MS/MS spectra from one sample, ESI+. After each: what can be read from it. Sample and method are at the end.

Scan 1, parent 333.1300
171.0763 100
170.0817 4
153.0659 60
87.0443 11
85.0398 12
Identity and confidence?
Neutral losses: C6H10O5 to 171.0763, C6H12O6 to 153.0659. Formula candidates: C13H21N2O8+, score 0.88; C14H25N2O3S2+, score 0.10. Top candidate: [M+H]+ of C13H20N2O8. Assuming C13H21N2O8+: peaks explained: 171.0763 C7H11N2O3+, 170.0817 C8H12NO3+, 153.0659 C7H9N2O2+, 87.0443 C4H7O2+, 85.0398 C3H5N2O+. Retention time: 33 s.

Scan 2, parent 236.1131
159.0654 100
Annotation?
Tentatively triacetin, CC(=O)OCC(COC(C)=O)OC(C)=O or a related isomer (C9H14O6, [M+NH4]+). Retention time: 39 s.
Candidates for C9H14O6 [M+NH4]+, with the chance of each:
  triacetin, CC(=O)OCC(COC(C)=O)OC(C)=O (0.41)
  dimethyl 3-acetyloxypentanedioate, COC(=O)CC(CC(=O)OC)OC(C)=O (0.03)
  something else (0.56)
Peak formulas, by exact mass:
  m/z 159.0654 C7H11O4+

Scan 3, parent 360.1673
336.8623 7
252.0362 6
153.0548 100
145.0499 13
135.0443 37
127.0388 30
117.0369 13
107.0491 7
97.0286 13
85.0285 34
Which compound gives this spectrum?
Low-mass fragments fit 153.0548 C8H9O3+, 145.0499 C6H9O4+, 127.0388 C6H7O3+, 107.0491 C7H7O+, 97.0286 C5H5O2+, 85.0285 C4H5O2+. Retention time: 41 s.

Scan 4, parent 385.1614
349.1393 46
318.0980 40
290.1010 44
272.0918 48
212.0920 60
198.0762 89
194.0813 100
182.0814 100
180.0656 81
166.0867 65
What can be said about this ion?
Neutral losses: 2 H2O to 349.1393, C8H13NO5 to 182.0814. Low-mass fragments fit 166.0867 C9H12NO2+. Formula candidates: C17H25N2O8+, score 0.48. Retention time: 44 s.

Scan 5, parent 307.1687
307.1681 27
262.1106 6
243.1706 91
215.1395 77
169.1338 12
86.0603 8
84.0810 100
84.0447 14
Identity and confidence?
Formula candidates: C13H27N2O4S+, score 0.52. Top candidate: [M+H]+ of C13H26N2O4S. Assuming C13H27N2O4S+: peaks explained: 262.1106 C11H20NO4S+, 243.1706 C12H23N2O3+, 215.1395 C10H19N2O3+, 169.1338 C9H17N2O+, 86.0603 C4H8NO+, 84.0810 C5H10N+, 84.0447 C4H6NO+. Retention time: 61 s.

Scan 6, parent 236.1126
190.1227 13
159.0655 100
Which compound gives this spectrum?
Likely triacetin, CC(=O)OCC(COC(C)=O)OC(C)=O (C9H14O6, [M+NH4]+). Retention time: 62 s.
Candidates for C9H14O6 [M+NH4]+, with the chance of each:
  triacetin, CC(=O)OCC(COC(C)=O)OC(C)=O (0.89)
  something else (0.11)
Peak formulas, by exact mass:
  m/z 159.0655 C7H11O4+

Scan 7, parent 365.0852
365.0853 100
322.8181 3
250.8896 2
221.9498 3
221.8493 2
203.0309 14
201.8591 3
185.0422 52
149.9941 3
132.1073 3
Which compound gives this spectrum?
Tentatively Caffeic acid hexoside, O=C(C=Cc1ccc(O)c(O)c1)OC1OC(CO)C(O)C(O)C1O or a related isomer (C15H18O9, [M+Na]+). Retention time: 67 s.
Candidates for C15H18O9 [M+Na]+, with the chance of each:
  Caffeic acid hexoside, O=C(C=Cc1ccc(O)c(O)c1)OC1OC(CO)C(O)C(O)C1O (0.26)
  Glucocaffeic acid, O=C(O)C=Cc1ccc(OC2OC(CO)C(O)C(O)C2O)c(O)c1 (0.07)
  O=C(O)C(=Cc1ccc(O)cc1)OC1OC(CO)C(O)C(O)C1O (0.04)
  something else (0.63)
Peak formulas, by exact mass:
  m/z 185.0422 C6H10NaO5+
  m/z 203.0309 C9H8NaO4+
  m/z 365.0853 C15H18NaO9+ precursor

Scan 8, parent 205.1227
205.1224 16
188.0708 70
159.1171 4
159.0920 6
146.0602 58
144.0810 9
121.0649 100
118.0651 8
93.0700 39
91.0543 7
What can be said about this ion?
Composition C13H17O2+; not identified further. This scan alone may not settle the call. Retention time: 83 s.
Peak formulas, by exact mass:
  m/z 91.0543 C7H7+
  m/z 93.0700 C7H9+
  m/z 121.0649 C8H9O+
  m/z 159.1171 C12H15+
  m/z 205.1224 C13H17O2+ precursor

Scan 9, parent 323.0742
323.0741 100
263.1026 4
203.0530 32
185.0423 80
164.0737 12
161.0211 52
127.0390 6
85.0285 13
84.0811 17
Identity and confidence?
Neutral losses: C6H10O5 to 161.0211. Low-mass fragments fit 127.0390 C6H7O3+, 85.0285 C4H5O2+, 84.0811 C5H10N+. Retention time: 85 s.

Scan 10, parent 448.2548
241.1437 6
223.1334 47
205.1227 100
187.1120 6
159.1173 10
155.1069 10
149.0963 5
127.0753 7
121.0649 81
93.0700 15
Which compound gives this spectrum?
Best ion formula, uncertain: C21H38NO9+. Retention time: 86 s.
Peak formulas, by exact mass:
  m/z 93.0700 C7H9+
  m/z 121.0649 C8H9O+
  m/z 127.0753 C7H11O2+
  m/z 149.0963 C10H13O+
  m/z 155.1069 C9H15O2+
  m/z 159.1173 C12H15+
  m/z 187.1120 C13H15O+
  m/z 205.1227 C13H17O2+
  m/z 223.1334 C13H19O3+
  m/z 241.1437 C13H21O4+

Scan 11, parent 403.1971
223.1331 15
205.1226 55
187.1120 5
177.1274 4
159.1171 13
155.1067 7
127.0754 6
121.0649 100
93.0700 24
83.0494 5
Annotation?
C19H31O9+; most likely C19H30O9 as [M+H]+. No structure assigned. Retention time: 87 s.
Peak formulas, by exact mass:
  m/z 83.0494 C5H7O+
  m/z 93.0700 C7H9+
  m/z 121.0649 C8H9O+
  m/z 127.0754 C7H11O2+
  m/z 155.1067 C9H15O2+
  m/z 159.1171 C12H15+
  m/z 177.1274 C12H17O+
  m/z 187.1120 C13H15O+
  m/z 205.1226 C13H17O2+
  m/z 223.1331 C13H19O3+

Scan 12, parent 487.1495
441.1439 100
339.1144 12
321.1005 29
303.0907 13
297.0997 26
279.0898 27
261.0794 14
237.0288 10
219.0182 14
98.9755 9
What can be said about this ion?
Neutral losses: CH2O2 to 441.1439. Formula candidates: C19H27N4O9S+, score 0.17. Retention time: 88 s.

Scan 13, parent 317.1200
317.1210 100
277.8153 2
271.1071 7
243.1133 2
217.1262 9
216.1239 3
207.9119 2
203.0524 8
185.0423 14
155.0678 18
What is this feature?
C12H22NaO8+; most likely C12H22O8 as [M+Na]+. No structure assigned. Retention time: 91 s.
Peak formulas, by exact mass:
  m/z 155.0678 C6H12NaO3+
  m/z 185.0423 C6H10NaO5+
  m/z 203.0524 C6H12NaO6+
  m/z 317.1210 C12H22NaO8+ precursor

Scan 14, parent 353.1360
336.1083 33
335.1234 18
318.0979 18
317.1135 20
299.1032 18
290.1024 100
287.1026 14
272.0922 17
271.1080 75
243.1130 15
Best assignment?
C16H21N2O7+; most likely C16H20N2O7 as [M+H]+. No structure assigned. Retention time: 94 s.
Peak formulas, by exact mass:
  m/z 243.1130 C14H15N2O2+
  m/z 271.1080 C15H15N2O3+
  m/z 272.0922 C15H14NO4+
  m/z 287.1026 C15H15N2O4+
  m/z 290.1024 C15H16NO5+
  m/z 299.1032 C16H15N2O4+
  m/z 317.1135 C16H17N2O5+
  m/z 318.0979 C16H16NO6+
  m/z 335.1234 C16H19N2O6+
  m/z 336.1083 C16H18NO7+

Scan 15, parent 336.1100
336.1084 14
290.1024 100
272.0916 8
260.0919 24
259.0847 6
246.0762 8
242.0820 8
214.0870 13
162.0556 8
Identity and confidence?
C16H18NO7+; most likely C16H17NO7 as [M+H]+. No structure assigned. Retention time: 96 s.
Candidates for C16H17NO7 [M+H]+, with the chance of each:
  Salfredin A7, CC(C(=O)O)C1Cc2c(cc3c(c2O)CN(C(C)C(=O)O)C3=O)O1 (0.15)
  something else (0.85)
Peak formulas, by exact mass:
  m/z 162.0556 C9H8NO2+
  m/z 214.0870 C13H12NO2+
  m/z 242.0820 C14H12NO3+
  m/z 246.0762 C13H12NO4+
  m/z 260.0919 C14H14NO4+
  m/z 272.0916 C15H14NO4+
  m/z 290.1024 C15H16NO5+
  m/z 336.1084 C16H18NO7+ precursor

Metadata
Species: Cucumis melo
Instrument: q-exactive
Study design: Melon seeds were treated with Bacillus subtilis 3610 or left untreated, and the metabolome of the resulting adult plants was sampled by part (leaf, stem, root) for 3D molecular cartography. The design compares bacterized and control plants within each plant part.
Material: leaf
Treatment: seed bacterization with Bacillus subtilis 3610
Time: 45 days plant
Dataset: Bacterized plants 2 - control and 3610
Keywords: Bacillus, melon
